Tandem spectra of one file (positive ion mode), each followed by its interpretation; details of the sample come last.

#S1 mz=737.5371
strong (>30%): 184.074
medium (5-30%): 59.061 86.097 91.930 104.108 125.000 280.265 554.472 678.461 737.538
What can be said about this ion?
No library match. No confident formula. Low-mass fragments fit 104.108 C5H14NO+, 86.097 C5H12N+, 59.061 C2H7N2+. RT 9.8 min.

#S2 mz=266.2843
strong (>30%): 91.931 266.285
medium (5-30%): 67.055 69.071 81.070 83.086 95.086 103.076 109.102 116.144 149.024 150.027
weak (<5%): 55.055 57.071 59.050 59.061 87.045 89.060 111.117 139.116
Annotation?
C18H36N+; most likely C18H35N as [M+H]+. No structure assigned. Estimated probability 0.71. RT 9.7 min.
Ranked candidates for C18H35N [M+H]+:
- octadeca-9,12-dien-1-amine, CCCCCC=CCC=CCCCCCCCCN 17%
- something else 83%
Fragment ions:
- 266.285 C18H36N+ (precursor)
- 116.144 C7H18N+ (loss of C11H18)
- 111.117 C8H15+ (loss of C10H21N)
- 109.102 C8H13+ (loss of C10H23N)
- 95.086 C7H11+ (loss of C11H25N)
- 83.086 C6H11+ (loss of C12H25N)
- 81.070 C6H9+ (loss of C12H27N)
- 69.071 C5H9+ (loss of C13H27N)
- 67.055 C5H7+ (loss of C13H29N)
- 57.071 C4H9+
- 55.055 C4H7+

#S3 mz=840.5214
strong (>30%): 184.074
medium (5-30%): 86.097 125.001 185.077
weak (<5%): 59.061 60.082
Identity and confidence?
Tentative composition C46H76NNaO9P+. Another ion of the same compound would help confirm this. Estimated probability 0.58. RT 9.7 min.
Fragment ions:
- 86.097 C5H12N+
- 60.082 C3H10N+

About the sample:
Sample origin: Homo sapiens
MS platform: Q-Exactive
Preparation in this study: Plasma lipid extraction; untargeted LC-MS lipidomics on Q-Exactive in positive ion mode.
Material: plasma
Method: positive mode LC-MS, Q-Exactive
Clinical group: normal control
Study: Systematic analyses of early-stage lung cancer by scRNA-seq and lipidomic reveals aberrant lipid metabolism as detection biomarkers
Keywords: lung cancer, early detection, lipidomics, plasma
